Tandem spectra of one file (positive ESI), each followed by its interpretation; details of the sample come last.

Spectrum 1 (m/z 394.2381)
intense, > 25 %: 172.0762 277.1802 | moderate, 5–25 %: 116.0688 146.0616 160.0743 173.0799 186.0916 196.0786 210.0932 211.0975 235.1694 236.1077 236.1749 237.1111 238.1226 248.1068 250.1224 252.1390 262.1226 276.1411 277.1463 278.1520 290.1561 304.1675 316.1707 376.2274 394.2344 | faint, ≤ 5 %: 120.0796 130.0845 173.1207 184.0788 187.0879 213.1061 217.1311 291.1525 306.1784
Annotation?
Tentative composition C25H32NO3+. Confidence 0.58. Retention 4.4 min.
Peaks:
  394.2344 C25H32NO3+ (precursor)
  376.2274 C25H30NO2+ (H2O lost)
  316.1707 C22H22NO+ (C3H10O2 lost)
  304.1675 C21H22NO+ (C4H10O2 lost)
  290.1561 C20H20NO+
  278.1520 C19H20NO+
  277.1802 C17H25O3+
  276.1411 C19H18NO+
  262.1226 C18H16NO+
  252.1390 C17H18NO+
  250.1224 C17H16NO+
  248.1068 C17H14NO+
  238.1226 C16H16NO+
  236.1077 C16H14NO+
  235.1694 C15H23O2+
  210.0932 C14H12NO+
  186.0916 C12H12NO+
  172.0762 C11H10NO+
  160.0743 C10H10NO+
  146.0616 C9H8NO+
  130.0845 C6H12NO2+
  120.0796 C8H10N+

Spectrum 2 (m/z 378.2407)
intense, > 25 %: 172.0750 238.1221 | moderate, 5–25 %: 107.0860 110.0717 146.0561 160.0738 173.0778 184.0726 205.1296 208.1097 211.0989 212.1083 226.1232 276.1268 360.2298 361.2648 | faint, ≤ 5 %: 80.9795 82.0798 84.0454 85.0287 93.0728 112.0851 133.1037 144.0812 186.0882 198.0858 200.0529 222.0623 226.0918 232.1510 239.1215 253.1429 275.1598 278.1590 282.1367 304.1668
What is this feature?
Candidate ion formulas, none certain: C17H36N3O4S+, score 0.34. Retention 4.8 min.

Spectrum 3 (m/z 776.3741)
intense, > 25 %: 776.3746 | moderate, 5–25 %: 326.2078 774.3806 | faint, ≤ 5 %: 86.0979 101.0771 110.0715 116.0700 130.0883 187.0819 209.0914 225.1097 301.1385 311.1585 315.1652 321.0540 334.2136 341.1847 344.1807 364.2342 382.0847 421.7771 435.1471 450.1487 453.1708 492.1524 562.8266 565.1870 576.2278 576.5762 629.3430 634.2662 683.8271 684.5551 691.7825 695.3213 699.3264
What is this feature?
Small ions: 130.0883 C6H12NO2+, 116.0700 C5H10NO2+, 86.0979 C5H12N+. Retention 4.9 min.

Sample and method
Source given for the study: environmental samples
Mass spectrometer: maXis
Preparation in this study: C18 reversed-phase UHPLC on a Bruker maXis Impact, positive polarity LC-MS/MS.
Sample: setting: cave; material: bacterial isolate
Title: Cave Bacteria Metabolic Profiling
